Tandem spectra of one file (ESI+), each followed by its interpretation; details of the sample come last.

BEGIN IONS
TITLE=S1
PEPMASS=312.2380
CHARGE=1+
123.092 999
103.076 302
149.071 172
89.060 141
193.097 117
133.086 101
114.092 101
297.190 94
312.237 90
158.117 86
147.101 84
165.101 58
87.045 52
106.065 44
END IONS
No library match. No formula scored well. Low-mass fragments fit 89.060 C4H9O2+, 87.045 C4H7O2+. tR 2.3 min.

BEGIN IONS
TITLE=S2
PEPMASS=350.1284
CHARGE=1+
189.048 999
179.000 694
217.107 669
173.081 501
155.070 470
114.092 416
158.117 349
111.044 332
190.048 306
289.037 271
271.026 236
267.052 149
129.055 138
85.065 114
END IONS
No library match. Ranked ion formulas (unconfirmed): C14H24NO7S+ 0.14. tR 2.4 min.

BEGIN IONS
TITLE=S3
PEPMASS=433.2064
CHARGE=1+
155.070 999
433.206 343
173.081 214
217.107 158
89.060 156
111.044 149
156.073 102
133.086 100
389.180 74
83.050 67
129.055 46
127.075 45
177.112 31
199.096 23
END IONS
Tentatively 1,4,7,14,17,20-hexaoxacyclohexacosane-8,13,21,26-tetrone, O=C1CCCCC(=O)OCCOCCOC(=O)CCCCC(=O)OCCOCCO1 (C20H32O10, [M+H]+). Class: Carboxylic acids and derivatives. Confidence 0.66. tR 2.3 min.
Peak assignments: 83.050 = C5H7O+; 89.060 = C4H9O2+; 111.044 = C6H7O2+; 127.075 = C7H11O2+; 129.055 = C6H9O3+; 133.086 = C6H13O3+; 217.107 = C10H17O5+; 389.180 = C18H29O9+ loss of C2H4O; 433.206 = C20H33O10+ (precursor)
Possible structures for C20H32O10 [M+H]+ (probability): 0.66 1,4,7,14,17,20-hexaoxacyclohexacosane-8,13,21,26-tetrone, O=C1CCCCC(=O)OCCOCCOC(=O)CCCCC(=O)OCCOCCO1; 0.34 something else

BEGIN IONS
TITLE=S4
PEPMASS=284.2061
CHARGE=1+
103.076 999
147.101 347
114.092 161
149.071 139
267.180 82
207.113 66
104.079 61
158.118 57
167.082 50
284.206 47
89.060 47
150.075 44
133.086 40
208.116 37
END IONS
[M+NH4]+ of C12H26O6, probably 2,5,8,11,14,17-Hexaoxaoctadecane, COCCOCCOCCOCCOCCOC. Confidence 0.81. tR 2.3 min.
Peak assignments: 89.060 = C4H9O2+; 103.076 = C5H11O2+; 147.101 = C7H15O3+; 267.180 = C12H27O6+ loss of NH3; 284.206 = C12H30NO6+ (precursor)
Possible structures for C12H26O6 [M+NH4]+ (probability): 0.81 2,5,8,11,14,17-Hexaoxaoctadecane, COCCOCCOCCOCCOCCOC; 0.19 something else

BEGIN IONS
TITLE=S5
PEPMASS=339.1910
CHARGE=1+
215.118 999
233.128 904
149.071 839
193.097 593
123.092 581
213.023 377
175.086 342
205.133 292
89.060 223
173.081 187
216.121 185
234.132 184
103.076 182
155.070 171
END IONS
C17H27N2O5+; most likely C17H26N2O5 as [M+H]+. No structure assigned. Confidence 0.79. tR 2.2 min.
Peak assignments: 103.076 = C5H11O2+; 123.092 = C7H11N2+; 149.071 = C8H9N2O+; 175.086 = C10H11N2O+; 193.097 = C10H13N2O2+; 205.133 = C12H17N2O+; 233.128 = C13H17N2O2+

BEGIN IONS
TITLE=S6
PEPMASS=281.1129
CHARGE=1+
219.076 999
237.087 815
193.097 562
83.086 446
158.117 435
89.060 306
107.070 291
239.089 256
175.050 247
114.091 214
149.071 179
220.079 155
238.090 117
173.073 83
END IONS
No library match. Ranked ion formulas (unconfirmed): C13H17N2O5+ 0.39. Precursor loses C5H8O4 to 149.071. Low-mass fragments fit 89.060 C4H9O2+, 83.086 C6H11+. Commonly read as 89.060 (polyethylene glycol unit), though other structures fit. tR 2.4 min.

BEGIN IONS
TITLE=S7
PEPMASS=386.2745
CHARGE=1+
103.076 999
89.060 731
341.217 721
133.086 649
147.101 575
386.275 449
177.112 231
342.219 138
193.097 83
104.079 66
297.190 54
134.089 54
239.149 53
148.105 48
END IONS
Best ion formula, uncertain: C17H40NO8+. Confidence 0.59. tR 2.2 min.
Peak assignments: 89.060 = C4H9O2+; 103.076 = C5H11O2+; 133.086 = C6H13O3+; 147.101 = C7H15O3+; 177.112 = C8H17O4+; 239.149 = C10H23O6+; 297.190 = C13H29O7+ loss of C4H11NO; 341.217 = C15H33O8+ loss of C2H7N; 386.275 = C17H40NO8+ (precursor)

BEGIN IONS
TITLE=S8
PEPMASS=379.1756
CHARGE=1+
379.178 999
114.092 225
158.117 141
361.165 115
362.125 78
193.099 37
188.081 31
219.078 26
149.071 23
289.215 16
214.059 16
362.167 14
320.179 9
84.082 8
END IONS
Best ion formula, uncertain: C19H24N4NaO3+. Confidence 0.61. tR 2.3 min.
Peak assignments: 114.092 = C6H12NO+; 149.071 = C8H9N2O+; 158.117 = C8H16NO2+; 214.059 = C9H9N3NaO2+; 361.165 = C19H22N4NaO2+ loss of H2O; 379.178 = C19H24N4NaO3+ (precursor)

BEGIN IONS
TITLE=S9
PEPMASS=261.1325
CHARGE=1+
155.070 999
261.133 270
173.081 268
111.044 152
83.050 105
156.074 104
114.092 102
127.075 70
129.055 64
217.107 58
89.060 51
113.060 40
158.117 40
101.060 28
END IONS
Likely magnesium adduct ion: MgC12H19N3O2+. Confidence 0.65. tR 2.2 min.

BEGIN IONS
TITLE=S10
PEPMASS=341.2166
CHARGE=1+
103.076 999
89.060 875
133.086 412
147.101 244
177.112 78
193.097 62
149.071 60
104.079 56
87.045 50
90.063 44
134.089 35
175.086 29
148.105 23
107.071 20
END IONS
Tentatively COCCOCCOCCOCCOCCOCCOCCO or a related isomer (C15H32O8, [M+H]+). Class: Organooxygen compounds. Confidence 0.52. tR 2.3 min.
Peak assignments: 87.045 = C4H7O2+; 89.060 = C4H9O2+; 103.076 = C5H11O2+; 133.086 = C6H13O3+; 147.101 = C7H15O3+; 177.112 = C8H17O4+
Possible structures for C15H32O8 [M+H]+ (probability): 0.41 COCCOCCOCCOCCOCCOCCOCCO; 0.59 something else

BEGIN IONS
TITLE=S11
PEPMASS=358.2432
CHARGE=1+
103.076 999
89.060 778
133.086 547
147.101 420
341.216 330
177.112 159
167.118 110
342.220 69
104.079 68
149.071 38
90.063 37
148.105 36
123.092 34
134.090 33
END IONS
[M+NH4]+ of C15H32O8, probably COCCOCCOCCOCCOCCOCCOCCO. Class: Organooxygen compounds. Confidence 0.76. tR 2.2 min.
Peak assignments: 89.060 = C4H9O2+; 103.076 = C5H11O2+; 133.086 = C6H13O3+; 147.101 = C7H15O3+; 177.112 = C8H17O4+; 341.216 = C15H33O8+ loss of NH3
Possible structures for C15H32O8 [M+NH4]+ (probability): 0.76 COCCOCCOCCOCCOCCOCCOCCO; 0.24 something else

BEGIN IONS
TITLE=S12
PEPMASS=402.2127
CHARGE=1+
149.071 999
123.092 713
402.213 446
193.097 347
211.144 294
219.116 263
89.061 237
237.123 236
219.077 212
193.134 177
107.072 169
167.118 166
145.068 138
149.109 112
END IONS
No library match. No formula scored well. Low-mass fragments fit 89.061 C4H9O2+. Commonly read as 89.061 (polyethylene glycol unit), though other structures fit. tR 2.3 min.

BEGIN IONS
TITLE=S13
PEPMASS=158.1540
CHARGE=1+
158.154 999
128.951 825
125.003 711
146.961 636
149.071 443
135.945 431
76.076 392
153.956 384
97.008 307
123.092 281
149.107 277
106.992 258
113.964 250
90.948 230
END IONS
C9H20NO+; most likely C9H19NO as [M+H]+. No structure assigned. Some main peaks are unassigned, so the spectrum may be mixed. tR 2.3 min.

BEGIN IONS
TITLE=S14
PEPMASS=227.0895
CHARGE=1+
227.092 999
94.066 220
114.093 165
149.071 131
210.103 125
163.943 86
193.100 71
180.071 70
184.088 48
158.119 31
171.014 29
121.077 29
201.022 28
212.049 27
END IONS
Ion formula C9H16NaO5+; adduct and structure open. Another ion of the same compound would help confirm this. tR 2.3 min.

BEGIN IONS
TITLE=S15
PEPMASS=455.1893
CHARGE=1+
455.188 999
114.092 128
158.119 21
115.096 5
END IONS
Best ion formula, uncertain: C20H32NaO10+. Another ion of the same compound would help confirm this. tR 2.3 min.

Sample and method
Species: Homo sapiens
Mass spectrometer: Q Exactive
Preparation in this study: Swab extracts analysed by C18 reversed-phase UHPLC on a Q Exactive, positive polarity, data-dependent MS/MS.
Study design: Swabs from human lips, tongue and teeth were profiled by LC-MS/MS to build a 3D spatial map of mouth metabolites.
Material: mouth swab
Method: C18 RP-UHPLC, Q Exactive, positive mode
Dataset: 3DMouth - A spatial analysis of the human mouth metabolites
